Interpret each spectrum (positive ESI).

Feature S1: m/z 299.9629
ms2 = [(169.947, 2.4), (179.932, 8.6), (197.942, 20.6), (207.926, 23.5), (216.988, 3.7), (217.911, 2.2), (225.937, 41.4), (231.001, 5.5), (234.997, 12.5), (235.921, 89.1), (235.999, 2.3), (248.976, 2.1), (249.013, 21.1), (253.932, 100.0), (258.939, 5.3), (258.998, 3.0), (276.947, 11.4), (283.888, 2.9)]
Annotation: Reads as inorganic or metal-containing ion. Estimated probability 0.80. It comes off at 0.9 min.

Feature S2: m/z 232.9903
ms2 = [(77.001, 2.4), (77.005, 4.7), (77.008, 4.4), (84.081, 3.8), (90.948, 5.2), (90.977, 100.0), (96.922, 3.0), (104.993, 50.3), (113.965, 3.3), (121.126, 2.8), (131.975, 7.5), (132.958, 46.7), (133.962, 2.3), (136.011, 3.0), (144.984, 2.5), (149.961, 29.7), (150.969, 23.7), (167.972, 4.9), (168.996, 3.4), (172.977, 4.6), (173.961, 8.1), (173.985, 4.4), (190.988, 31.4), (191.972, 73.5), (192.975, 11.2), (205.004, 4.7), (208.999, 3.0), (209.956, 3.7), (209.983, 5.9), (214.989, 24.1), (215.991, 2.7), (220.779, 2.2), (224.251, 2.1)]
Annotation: Reads as inorganic or metal-containing ion. Estimated probability 0.65. It comes off at 0.9 min.

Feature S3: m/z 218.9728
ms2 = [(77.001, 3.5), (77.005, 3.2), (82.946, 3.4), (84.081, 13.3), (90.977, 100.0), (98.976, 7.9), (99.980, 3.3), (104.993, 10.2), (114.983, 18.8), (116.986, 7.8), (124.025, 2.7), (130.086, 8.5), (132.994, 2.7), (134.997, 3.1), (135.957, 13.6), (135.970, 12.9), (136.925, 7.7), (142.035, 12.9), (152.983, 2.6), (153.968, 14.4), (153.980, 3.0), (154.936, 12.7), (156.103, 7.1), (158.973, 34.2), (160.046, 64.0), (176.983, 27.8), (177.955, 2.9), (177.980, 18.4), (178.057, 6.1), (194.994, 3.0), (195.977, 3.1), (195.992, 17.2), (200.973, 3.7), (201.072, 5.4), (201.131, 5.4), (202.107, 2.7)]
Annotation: Reads as inorganic or metal-containing ion. Estimated probability 0.80. It comes off at 0.9 min.

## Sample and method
Organism or sample type: Mus musculus
MS platform: Q Exactive
This injection: method: C18 reverse phase, positive ESI, Q Exactive; extract: methanol-water (4:1); health: healthy; material: feces
Data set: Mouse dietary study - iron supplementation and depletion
